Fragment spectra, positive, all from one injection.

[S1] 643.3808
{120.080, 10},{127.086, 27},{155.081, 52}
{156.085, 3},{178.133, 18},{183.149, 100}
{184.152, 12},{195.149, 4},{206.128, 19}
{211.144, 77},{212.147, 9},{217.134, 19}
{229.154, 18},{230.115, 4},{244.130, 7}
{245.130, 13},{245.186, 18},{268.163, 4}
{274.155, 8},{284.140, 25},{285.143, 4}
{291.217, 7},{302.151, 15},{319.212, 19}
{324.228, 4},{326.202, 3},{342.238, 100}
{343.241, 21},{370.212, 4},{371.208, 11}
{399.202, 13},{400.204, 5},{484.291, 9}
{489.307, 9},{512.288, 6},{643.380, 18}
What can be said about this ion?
[M+H]+ of C33H50N6O7; a weak lead is CCC(C)C(NC(=O)C1CCCN1C(=O)C(Cc1ccccc1)NC(=O)C1CCCN1C(=O)CN)C(=O)NC(CC(C)C)C(=O)O or something close to it. Class: Polypeptides. Elutes at 5.0 min.
Structure candidates for C33H50N6O7 [M+H]+, most likely first: CCC(C)C(NC(=O)C(NC(=O)C1CCCN1C(=O)C(Cc1ccccc1)NC(=O)C1CCCN1C(=O)CN)C(C)CC)C(=O)O 9%; CCC(C)C(NC(=O)C1CCCN1C(=O)C(Cc1ccccc1)NC(=O)C1CCCN1C(=O)CN)C(=O)NC(CC(C)C)C(=O)O 3%; not listed 88%
Fragment ions: m/z 120.080 C8H10N+; m/z 127.086 C6H11N2O+; m/z 155.081 C7H11N2O2+; m/z 178.133 C10H16N3+; m/z 183.149 C10H19N2O+; m/z 195.149 C11H19N2O+; m/z 206.128 C11H16N3O+; m/z 211.144 C11H19N2O2+; m/z 217.134 C13H17N2O+; m/z 229.154 C11H21N2O3+; m/z 245.130 C19H17+; m/z 245.186 C12H25N2O3+; m/z 274.155 C15H20N3O2+; m/z 371.208 C20H27N4O3+; m/z 399.202 C21H27N4O4+; m/z 643.380 precursor

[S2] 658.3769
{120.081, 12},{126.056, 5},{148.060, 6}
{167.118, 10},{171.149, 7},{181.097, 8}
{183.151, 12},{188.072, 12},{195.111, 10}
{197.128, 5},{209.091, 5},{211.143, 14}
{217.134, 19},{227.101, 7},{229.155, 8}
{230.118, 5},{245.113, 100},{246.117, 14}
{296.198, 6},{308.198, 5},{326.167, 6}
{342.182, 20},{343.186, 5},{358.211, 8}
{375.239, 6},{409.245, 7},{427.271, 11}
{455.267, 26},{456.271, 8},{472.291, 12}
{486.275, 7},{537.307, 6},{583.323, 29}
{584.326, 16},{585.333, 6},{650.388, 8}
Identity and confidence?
Fragments with one fitting formula: 171.149 C9H19N2O+, 167.118 C9H15N2O+, 120.081 C8H10N+. Elutes at 5.6 min.

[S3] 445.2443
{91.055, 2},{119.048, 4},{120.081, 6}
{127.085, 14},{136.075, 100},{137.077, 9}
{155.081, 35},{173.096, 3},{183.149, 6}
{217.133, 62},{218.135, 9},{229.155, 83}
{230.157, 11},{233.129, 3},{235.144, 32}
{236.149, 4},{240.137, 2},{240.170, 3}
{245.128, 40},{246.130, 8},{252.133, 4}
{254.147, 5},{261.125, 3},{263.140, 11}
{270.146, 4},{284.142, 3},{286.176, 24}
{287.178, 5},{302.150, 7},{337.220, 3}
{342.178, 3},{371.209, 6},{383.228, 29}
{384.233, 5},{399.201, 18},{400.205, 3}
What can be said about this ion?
Neutral losses: C2H6O to 399.201. Fragments with one fitting formula: 120.081 C8H10N+. Candidate ion formulas, none certain: C23H33N4O5+ (score 0.11, explains 96%). Elutes at 5.0 min.

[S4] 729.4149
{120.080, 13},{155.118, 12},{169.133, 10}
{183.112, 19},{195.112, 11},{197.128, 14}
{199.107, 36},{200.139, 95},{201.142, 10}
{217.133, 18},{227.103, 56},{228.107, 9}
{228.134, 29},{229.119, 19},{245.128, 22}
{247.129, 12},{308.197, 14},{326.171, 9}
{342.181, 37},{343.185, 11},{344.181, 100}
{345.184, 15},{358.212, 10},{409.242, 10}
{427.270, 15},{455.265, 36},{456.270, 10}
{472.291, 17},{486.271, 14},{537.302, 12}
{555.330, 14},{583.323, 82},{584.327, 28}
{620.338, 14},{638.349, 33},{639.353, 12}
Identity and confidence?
Neutral losses: C3H9NO2 to 638.349. Fragments with one fitting formula: 155.118 C8H15N2O+. Elutes at 5.8 min.

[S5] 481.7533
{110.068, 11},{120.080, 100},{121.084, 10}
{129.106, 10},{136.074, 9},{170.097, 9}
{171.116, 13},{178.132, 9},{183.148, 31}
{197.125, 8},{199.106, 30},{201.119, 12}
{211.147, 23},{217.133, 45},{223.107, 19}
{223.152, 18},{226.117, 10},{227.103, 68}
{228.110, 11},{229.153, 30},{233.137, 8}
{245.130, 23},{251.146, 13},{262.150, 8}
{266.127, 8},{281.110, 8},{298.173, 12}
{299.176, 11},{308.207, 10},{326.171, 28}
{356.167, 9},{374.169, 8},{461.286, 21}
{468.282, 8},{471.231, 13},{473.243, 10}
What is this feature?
Fragments with one fitting formula: 171.116 C13H15+, 120.080 C8H10N+. Commonly read as 120.080 (phenylalanine immonium), though other structures fit. Elutes at 5.0 min.

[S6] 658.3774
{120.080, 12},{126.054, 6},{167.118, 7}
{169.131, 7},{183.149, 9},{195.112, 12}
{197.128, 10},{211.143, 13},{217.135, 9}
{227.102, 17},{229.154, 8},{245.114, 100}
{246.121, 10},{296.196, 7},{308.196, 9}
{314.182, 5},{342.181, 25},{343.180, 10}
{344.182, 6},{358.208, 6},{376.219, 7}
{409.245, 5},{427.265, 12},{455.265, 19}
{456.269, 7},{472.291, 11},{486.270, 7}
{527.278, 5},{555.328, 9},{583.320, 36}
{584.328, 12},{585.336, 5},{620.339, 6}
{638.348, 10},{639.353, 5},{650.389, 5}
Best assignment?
Fragments with one fitting formula: 167.118 C9H15N2O+, 120.080 C8H10N+. Elutes at 5.6 min.

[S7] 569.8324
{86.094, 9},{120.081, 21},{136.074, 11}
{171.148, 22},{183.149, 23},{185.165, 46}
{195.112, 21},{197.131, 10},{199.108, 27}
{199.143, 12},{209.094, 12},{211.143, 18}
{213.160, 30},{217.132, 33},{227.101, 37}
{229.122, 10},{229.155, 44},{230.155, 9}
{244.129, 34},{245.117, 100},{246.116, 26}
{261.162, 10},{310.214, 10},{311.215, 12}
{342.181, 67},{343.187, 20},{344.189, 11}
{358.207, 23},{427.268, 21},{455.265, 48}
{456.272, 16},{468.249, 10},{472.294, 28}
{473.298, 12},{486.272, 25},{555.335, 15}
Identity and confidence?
Fragments with one fitting formula: 120.081 C8H10N+. Commonly read as 120.081 (phenylalanine immonium), though other structures fit. Elutes at 5.2 min.

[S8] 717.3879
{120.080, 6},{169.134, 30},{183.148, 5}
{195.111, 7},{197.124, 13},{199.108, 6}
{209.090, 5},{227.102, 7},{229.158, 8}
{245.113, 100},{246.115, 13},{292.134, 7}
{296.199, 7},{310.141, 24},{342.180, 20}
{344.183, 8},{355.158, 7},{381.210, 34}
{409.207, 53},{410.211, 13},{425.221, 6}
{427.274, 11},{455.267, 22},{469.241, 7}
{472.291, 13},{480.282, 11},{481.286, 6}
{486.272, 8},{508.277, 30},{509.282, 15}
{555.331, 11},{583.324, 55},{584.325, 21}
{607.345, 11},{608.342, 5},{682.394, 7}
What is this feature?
Neutral losses: C6H10O5 to 555.331. Fragments with one fitting formula: 169.134 C9H17N2O+, 120.080 C8H10N+. Elutes at 5.5 min.

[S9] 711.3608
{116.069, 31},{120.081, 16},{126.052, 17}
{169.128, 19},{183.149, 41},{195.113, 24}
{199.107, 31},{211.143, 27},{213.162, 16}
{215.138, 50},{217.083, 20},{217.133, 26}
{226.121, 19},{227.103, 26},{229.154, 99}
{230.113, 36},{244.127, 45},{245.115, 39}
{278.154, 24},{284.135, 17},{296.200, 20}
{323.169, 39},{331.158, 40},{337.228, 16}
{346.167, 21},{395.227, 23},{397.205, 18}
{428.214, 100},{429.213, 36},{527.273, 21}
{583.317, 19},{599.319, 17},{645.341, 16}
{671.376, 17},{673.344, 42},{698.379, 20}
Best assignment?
Fragments with one fitting formula: 120.081 C8H10N+, 116.069 C5H10NO2+. Commonly read as 120.081 (phenylalanine immonium), though other structures fit. Elutes at 5.1 min.

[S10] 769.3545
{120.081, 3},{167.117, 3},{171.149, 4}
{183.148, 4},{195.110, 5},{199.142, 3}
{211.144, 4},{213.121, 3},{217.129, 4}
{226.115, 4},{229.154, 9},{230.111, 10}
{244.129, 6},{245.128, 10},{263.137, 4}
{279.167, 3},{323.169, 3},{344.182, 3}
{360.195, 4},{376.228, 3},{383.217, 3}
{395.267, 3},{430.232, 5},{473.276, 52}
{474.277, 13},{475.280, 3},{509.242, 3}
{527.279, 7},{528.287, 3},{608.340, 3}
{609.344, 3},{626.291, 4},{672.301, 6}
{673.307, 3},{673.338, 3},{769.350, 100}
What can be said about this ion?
C39H50N6NaO9+; most likely C39H50N6O9 as [M+Na]+. No structure assigned. Another ion of the same compound would help confirm this. Elutes at 5.3 min.
Fragment ions: m/z 120.081 C8H10N+; m/z 167.117 C9H15N2O+; m/z 171.149 C9H19N2O+; m/z 183.148 C10H19N2O+; m/z 769.350 precursor

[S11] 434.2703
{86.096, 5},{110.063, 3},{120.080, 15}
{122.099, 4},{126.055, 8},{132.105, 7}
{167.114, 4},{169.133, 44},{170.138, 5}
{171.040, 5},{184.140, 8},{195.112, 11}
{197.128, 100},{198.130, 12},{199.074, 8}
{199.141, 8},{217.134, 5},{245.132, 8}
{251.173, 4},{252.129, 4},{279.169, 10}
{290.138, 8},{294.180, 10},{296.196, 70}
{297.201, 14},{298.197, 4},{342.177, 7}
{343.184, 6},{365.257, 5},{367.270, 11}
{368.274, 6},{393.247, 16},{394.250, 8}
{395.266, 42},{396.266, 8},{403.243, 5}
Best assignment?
Fragments with one fitting formula: 126.055 C6H8NO2+, 120.080 C8H10N+. Commonly read as 120.080 (phenylalanine immonium), though other structures fit. Elutes at 5.4 min.

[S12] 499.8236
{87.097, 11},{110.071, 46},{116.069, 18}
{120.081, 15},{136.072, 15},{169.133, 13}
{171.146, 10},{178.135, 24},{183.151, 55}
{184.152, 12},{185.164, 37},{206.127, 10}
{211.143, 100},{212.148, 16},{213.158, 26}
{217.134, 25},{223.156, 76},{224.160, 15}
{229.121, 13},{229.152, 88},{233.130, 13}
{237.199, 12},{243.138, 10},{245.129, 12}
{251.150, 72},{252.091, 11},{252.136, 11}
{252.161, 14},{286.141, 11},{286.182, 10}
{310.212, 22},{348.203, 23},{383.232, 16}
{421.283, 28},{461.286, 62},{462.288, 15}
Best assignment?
Fragments with one fitting formula: 120.081 C8H10N+, 116.069 C5H10NO2+. Elutes at 5.2 min.

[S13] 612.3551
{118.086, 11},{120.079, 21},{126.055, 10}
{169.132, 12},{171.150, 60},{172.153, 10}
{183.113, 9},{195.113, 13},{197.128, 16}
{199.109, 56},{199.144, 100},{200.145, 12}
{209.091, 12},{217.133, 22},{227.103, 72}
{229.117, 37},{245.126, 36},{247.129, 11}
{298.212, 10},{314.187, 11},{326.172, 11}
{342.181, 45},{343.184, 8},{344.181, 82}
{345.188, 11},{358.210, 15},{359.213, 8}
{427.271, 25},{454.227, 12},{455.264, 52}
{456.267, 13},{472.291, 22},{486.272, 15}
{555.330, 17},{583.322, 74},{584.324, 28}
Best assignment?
Fragments with one fitting formula: 171.150 C9H19N2O+, 118.086 C5H12NO2+. Elutes at 5.3 min.

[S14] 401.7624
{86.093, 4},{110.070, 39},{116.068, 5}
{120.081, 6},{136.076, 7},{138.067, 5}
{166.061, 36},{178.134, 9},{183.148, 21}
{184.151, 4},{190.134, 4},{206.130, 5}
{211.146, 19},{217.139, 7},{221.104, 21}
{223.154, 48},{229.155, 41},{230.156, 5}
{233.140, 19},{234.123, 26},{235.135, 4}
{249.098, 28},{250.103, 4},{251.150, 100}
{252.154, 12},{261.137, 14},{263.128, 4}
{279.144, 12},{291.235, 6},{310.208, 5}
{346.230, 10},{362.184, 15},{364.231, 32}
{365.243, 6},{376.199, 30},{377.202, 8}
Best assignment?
Fragments with one fitting formula: 136.076 C8H10NO+, 120.081 C8H10N+. Elutes at 5.0 min.

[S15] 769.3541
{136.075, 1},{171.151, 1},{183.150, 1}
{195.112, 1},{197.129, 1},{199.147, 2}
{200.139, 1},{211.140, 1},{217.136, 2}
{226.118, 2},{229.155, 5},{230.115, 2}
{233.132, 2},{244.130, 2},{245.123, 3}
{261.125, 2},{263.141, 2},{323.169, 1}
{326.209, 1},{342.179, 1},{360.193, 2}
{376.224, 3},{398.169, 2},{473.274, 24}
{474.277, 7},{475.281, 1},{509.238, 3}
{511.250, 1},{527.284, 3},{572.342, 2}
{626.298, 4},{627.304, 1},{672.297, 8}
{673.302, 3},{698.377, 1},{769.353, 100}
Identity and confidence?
C39H50N6NaO9+; most likely C39H50N6O9 as [M+Na]+. No structure assigned. Class: Polypeptides. Another ion of the same compound would help confirm this. Elutes at 5.3 min.
Fragment ions: m/z 136.075 C8H10NO+; m/z 199.147 C15H19+; m/z 769.353 precursor

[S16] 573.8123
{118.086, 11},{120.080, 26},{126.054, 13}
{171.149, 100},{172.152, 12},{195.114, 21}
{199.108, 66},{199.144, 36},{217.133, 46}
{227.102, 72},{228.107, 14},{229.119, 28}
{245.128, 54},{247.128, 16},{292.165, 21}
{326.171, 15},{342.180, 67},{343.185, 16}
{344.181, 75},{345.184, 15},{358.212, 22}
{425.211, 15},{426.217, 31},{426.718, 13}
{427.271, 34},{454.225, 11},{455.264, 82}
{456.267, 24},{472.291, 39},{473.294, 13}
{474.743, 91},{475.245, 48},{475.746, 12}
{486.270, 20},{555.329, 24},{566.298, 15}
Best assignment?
Fragments with one fitting formula: 120.080 C8H10N+, 118.086 C5H12NO2+. Commonly read as 120.080 (phenylalanine immonium), though other structures fit. Elutes at 5.0 min.

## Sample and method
Source: Staphylococcus aureus
Mass spectrometer: impact
Time: 3.5 h
Method: positive polarity, MS2
Strain: LAC
Medium: CA-MHB
Data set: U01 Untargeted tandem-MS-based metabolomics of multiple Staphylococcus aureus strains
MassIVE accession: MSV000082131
